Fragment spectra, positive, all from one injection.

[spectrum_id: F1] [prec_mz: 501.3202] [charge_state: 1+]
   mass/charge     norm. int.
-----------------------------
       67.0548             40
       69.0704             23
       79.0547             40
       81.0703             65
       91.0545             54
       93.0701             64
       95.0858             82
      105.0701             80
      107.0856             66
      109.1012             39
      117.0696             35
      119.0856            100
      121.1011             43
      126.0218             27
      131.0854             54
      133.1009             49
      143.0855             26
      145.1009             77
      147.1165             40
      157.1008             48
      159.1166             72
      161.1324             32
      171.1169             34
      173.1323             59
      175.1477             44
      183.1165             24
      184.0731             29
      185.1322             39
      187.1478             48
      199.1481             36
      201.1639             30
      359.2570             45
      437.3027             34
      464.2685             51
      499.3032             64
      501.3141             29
By mass alone: 173.1323 C13H17+, 171.1169 C13H15+, 161.1324 C12H17+, 159.1166 C12H15+, 157.1008 C12H13+, 147.1165 C11H15+, 145.1009 C11H13+, 143.0855 C11H11+, 133.1009 C10H13+, 131.0854 C10H11+, 121.1011 C9H13+, 119.0856 C9H11+, 117.0696 C9H9+, 109.1012 C8H13+, 107.0856 C8H11+, 105.0701 C8H9+, 95.0858 C7H11+, 93.0701 C7H9+, 91.0545 C7H7+, 81.0703 C6H9+, 79.0547 C6H7+, 69.0704 C5H9+, 67.0548 C5H7+. Possible markers: 91.0545 (benzyl or tropylium). No confident formula. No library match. Retention 2.8 min.

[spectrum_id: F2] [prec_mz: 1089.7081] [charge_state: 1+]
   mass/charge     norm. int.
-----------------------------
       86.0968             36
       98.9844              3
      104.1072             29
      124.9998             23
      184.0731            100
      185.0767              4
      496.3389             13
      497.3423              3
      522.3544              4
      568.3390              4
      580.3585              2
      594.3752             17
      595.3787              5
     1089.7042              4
By mass alone: 104.1072 C5H14NO+, 86.0968 C5H12N+. Possible markers: 104.1072 (choline). No confident formula. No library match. Retention 3.0 min.

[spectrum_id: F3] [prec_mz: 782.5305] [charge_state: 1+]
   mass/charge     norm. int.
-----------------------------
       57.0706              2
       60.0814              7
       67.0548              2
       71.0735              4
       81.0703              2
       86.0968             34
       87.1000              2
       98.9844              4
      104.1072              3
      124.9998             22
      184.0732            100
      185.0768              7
Best ion formula, uncertain: C43H77NO9P+. Retention 3.3 min.
Peak assignments: 60.0814 C3H10N+; 86.0968 C5H12N+; 98.9844 H4O4P+; 124.9998 C2H6O4P+; 184.0732 C5H15NO4P+

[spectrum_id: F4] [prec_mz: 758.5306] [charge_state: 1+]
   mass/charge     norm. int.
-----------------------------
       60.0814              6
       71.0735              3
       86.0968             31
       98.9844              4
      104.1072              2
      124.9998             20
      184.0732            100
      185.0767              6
Best ion formula, uncertain: C41H77NO9P+. (p = 0.68). Retention 3.4 min.
Peak assignments: 60.0814 C3H10N+; 86.0968 C5H12N+; 124.9998 C2H6O4P+; 184.0732 C5H15NO4P+

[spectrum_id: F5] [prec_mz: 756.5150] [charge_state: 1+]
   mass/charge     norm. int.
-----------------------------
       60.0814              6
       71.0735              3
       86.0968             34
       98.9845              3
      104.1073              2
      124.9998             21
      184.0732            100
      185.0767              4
Best ion formula, uncertain: C41H75NO9P+. Another ion of the same compound would help confirm this. (p = 0.55). Retention 3.5 min.
Peak assignments: 60.0814 C3H10N+; 86.0968 C5H12N+; 124.9998 C2H6O4P+; 184.0732 C5H15NO4P+

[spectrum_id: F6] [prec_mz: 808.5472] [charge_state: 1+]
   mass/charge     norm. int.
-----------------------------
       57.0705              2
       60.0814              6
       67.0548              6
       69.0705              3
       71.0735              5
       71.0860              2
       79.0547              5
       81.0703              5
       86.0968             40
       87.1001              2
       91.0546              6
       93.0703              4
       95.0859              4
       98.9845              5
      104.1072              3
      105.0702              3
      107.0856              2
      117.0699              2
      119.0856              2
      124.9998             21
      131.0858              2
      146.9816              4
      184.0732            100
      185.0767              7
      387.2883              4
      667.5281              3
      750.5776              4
Best ion formula, uncertain: C45H79NO9P+. Another ion of the same compound would help confirm this. (p = 0.77). Retention 3.5 min.
Peak assignments: 60.0814 C3H10N+; 67.0548 C5H7+; 79.0547 C6H7+; 81.0703 C6H9+; 86.0968 C5H12N+; 91.0546 C7H7+; 95.0859 C7H11+; 98.9845 H4O4P+; 124.9998 C2H6O4P+; 184.0732 C5H15NO4P+

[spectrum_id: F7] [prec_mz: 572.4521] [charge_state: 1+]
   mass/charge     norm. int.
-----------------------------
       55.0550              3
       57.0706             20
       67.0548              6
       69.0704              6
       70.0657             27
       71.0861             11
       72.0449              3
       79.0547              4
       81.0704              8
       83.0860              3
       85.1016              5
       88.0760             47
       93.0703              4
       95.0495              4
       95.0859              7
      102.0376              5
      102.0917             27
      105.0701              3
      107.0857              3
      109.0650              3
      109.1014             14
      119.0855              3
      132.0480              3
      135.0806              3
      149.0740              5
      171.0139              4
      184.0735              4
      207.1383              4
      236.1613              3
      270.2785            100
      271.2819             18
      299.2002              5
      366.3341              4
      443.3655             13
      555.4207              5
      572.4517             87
Candidate ion formulas, none certain: C32H62NO7+ 0.74. Under C32H62NO7+: assigned ions: 299.2002 C20H27O2+, 270.2785 C17H36NO+, 207.1383 C13H19O2+, 109.1014 C8H13+, 102.0917 C5H12NO+, 95.0859 C7H11+, 93.0703 C7H9+, 88.0760 C4H10NO+, 85.1016 C6H13+, 81.0704 C6H9+, 79.0547 C6H7+, 71.0861 C5H11+, 70.0657 C4H8N+, 69.0704 C5H9+, 67.0548 C5H7+, 57.0706 C4H9+. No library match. Retention 3.5 min.

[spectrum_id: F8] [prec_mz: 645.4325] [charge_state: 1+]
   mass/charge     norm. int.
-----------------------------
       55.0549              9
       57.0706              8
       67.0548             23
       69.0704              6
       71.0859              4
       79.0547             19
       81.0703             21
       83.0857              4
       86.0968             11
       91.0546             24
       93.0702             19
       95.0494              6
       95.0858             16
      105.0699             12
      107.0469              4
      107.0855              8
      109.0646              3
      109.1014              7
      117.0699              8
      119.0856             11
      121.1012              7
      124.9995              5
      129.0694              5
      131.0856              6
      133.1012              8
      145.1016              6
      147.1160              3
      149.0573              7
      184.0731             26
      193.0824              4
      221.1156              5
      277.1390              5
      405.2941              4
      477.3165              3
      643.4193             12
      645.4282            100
By mass alone: 145.1016 C11H13+, 133.1012 C10H13+, 131.0856 C10H11+, 129.0694 C10H9+, 121.1012 C9H13+, 119.0856 C9H11+, 117.0699 C9H9+, 109.1014 C8H13+, 107.0855 C8H11+, 105.0699 C8H9+, 95.0858 C7H11+, 95.0494 C6H7O+, 93.0702 C7H9+, 91.0546 C7H7+, 86.0968 C5H12N+, 83.0857 C6H11+, 81.0703 C6H9+, 79.0547 C6H7+, 71.0859 C5H11+, 69.0704 C5H9+, 67.0548 C5H7+, 57.0706 C4H9+, 55.0549 C4H7+. Possible markers: 91.0546 (benzyl or tropylium). No confident formula. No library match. Retention 3.6 min.

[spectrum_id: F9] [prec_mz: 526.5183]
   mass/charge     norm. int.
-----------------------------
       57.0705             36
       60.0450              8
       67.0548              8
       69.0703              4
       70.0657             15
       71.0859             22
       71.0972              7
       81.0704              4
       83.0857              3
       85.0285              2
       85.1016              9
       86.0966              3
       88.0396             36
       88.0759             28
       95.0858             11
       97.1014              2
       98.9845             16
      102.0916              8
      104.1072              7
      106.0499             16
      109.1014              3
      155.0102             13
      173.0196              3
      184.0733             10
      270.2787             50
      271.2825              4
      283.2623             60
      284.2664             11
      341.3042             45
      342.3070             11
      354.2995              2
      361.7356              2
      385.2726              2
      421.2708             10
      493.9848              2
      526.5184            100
Candidate ion formulas, none certain: C33H68NO3+ 0.74. Top candidate: [M+H]+ of C33H67NO3. Under C33H68NO3+: fragments: 341.3042 C21H41O3+, 283.2623 C18H35O2+, 270.2787 C17H36NO+, 109.1014 C8H13+, 106.0499 C3H8NO3+, 104.1072 C5H14NO+, 102.0916 C5H12NO+, 95.0858 C7H11+, 88.0759 C4H10NO+, 88.0396 C3H6NO2+, 86.0966 C5H12N+, 85.1016 C6H13+, 83.0857 C6H11+, 81.0704 C6H9+, 71.0859 C5H11+, 70.0657 C4H8N+, 69.0703 C5H9+, 67.0548 C5H7+, 60.0450 C2H6NO+, 57.0705 C4H9+. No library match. Retention 3.8 min.

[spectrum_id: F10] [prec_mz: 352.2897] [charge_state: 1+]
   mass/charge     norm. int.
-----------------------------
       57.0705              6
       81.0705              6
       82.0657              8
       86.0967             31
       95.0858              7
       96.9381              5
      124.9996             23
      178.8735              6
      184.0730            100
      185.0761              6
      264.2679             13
By mass alone: 95.0858 C7H11+, 86.0967 C5H12N+, 82.0657 C5H8N+, 81.0705 C6H9+, 57.0705 C4H9+. No confident formula. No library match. Retention 4.1 min.

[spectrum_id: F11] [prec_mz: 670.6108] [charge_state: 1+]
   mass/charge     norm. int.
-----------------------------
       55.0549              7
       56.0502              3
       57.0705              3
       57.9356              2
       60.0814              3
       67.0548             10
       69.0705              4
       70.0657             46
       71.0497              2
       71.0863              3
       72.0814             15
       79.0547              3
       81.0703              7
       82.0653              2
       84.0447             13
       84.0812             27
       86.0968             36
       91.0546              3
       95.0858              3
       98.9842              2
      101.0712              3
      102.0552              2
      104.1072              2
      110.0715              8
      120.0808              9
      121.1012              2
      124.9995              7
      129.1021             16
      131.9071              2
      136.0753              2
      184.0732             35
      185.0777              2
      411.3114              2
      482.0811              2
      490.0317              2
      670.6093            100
By mass alone: 120.0808 C8H10N+, 101.0712 C4H9N2O+, 95.0858 C7H11+, 91.0546 C7H7+, 86.0968 C5H12N+, 84.0812 C5H10N+, 84.0447 C4H6NO+, 81.0703 C6H9+, 79.0547 C6H7+, 72.0814 C4H10N+, 71.0863 C5H11+, 70.0657 C4H8N+, 69.0705 C5H9+, 67.0548 C5H7+, 60.0814 C3H10N+, 57.0705 C4H9+, 56.0502 C3H6N+, 55.0549 C4H7+. Possible markers: 120.0808 (phenylalanine immonium), 84.0812 (lysine or pipecolate immonium), 84.0447 (glutamate or glutamine fragment). No confident formula. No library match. Retention 5.7 min.

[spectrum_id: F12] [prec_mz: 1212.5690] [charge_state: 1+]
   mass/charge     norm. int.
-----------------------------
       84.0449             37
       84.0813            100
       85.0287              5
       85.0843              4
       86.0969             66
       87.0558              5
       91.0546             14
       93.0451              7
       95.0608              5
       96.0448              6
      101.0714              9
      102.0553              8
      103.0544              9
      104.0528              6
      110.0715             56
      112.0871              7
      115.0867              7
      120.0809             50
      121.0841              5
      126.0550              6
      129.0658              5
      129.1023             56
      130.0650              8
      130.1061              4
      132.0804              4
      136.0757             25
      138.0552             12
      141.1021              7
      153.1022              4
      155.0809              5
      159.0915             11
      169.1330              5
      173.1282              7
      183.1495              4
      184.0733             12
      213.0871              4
By mass alone: 159.0915 C10H11N2+, 138.0552 C7H8NO2+, 130.0650 C9H8N+, 120.0809 C8H10N+, 115.0867 C5H11N2O+, 112.0871 C5H10N3+, 110.0715 C5H8N3+, 103.0544 C8H7+, 102.0553 C4H8NO2+, 101.0714 C4H9N2O+, 96.0448 C5H6NO+, 93.0451 C5H5N2+, 91.0546 C7H7+, 87.0558 C3H7N2O+, 86.0969 C5H12N+, 84.0813 C5H10N+, 84.0449 C4H6NO+. Possible markers: 120.0809 (phenylalanine immonium), 110.0715 (histidine immonium), 84.0813 (lysine or pipecolate immonium). No confident formula. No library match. Retention 5.8 min.

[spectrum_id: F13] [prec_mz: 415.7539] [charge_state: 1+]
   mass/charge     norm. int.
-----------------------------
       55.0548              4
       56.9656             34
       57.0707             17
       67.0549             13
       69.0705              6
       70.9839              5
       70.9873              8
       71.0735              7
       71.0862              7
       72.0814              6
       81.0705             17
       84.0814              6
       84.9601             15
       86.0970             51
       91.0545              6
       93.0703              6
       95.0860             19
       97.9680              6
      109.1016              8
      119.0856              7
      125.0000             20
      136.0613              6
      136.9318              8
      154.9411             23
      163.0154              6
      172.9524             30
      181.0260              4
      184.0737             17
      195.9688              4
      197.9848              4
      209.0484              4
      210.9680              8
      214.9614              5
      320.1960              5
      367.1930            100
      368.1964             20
By mass alone: 119.0856 C9H11+, 109.1016 C8H13+, 95.0860 C7H11+, 93.0703 C7H9+, 91.0545 C7H7+, 86.0970 C5H12N+, 84.0814 C5H10N+, 81.0705 C6H9+, 72.0814 C4H10N+, 71.0862 C5H11+, 69.0705 C5H9+, 67.0549 C5H7+, 57.0707 C4H9+. No confident formula. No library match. Retention 5.9 min.

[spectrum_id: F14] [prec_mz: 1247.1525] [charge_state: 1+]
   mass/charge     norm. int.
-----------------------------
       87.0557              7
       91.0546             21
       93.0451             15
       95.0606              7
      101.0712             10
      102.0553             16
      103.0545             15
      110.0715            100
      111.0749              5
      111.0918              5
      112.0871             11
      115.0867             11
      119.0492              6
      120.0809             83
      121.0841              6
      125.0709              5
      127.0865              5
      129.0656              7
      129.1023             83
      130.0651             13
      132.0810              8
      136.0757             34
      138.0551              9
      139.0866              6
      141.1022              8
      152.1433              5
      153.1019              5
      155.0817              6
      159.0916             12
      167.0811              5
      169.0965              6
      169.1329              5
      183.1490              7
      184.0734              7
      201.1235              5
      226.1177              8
By mass alone: 159.0916 C10H11N2+, 152.1433 C10H18N+, 132.0810 C9H10N+, 130.0651 C9H8N+, 129.0656 C5H9N2O2+, 120.0809 C8H10N+, 115.0867 C5H11N2O+, 112.0871 C5H10N3+, 111.0918 C6H11N2+, 110.0715 C5H8N3+, 103.0545 C8H7+, 102.0553 C4H8NO2+, 101.0712 C4H9N2O+, 95.0606 C5H7N2+, 93.0451 C5H5N2+, 91.0546 C7H7+, 87.0557 C3H7N2O+. Possible markers: 120.0809 (phenylalanine immonium), 110.0715 (histidine immonium), 91.0546 (benzyl or tropylium). No confident formula. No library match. Retention 5.9 min.

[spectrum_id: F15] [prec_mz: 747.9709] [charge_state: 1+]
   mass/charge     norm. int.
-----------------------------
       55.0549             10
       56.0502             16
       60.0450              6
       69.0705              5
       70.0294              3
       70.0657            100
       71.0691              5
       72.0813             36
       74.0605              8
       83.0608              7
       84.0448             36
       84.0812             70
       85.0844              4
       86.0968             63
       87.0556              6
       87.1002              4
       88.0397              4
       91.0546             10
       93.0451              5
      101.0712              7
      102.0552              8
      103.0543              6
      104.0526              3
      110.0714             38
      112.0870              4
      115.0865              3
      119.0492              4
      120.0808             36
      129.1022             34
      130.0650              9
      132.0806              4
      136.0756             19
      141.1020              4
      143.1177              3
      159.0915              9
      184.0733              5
By mass alone: 159.0915 C10H11N2+, 130.0650 C9H8N+, 120.0808 C8H10N+, 110.0714 C5H8N3+, 103.0543 C8H7+, 102.0552 C4H8NO2+, 101.0712 C4H9N2O+, 91.0546 C7H7+, 87.0556 C3H7N2O+, 86.0968 C5H12N+, 84.0812 C5H10N+, 84.0448 C4H6NO+, 83.0608 C4H7N2+, 74.0605 C3H8NO+, 72.0813 C4H10N+, 70.0657 C4H8N+, 60.0450 C2H6NO+, 56.0502 C3H6N+, 55.0549 C4H7+. Possible markers: 120.0808 (phenylalanine immonium), 110.0714 (histidine immonium), 84.0812 (lysine or pipecolate immonium). No confident formula. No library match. Retention 6.0 min.

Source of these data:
Species: Mus musculus
Instrument: Q Exactive Plus
Preparation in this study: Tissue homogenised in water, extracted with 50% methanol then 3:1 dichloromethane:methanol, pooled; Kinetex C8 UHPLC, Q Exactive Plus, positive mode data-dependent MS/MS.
Material: liver
Treatment: infected, benznidazole
Time: 17 days after infection
Method: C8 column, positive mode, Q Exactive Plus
Strain: C3H/HeJ
Health: acute Chagas disease
Data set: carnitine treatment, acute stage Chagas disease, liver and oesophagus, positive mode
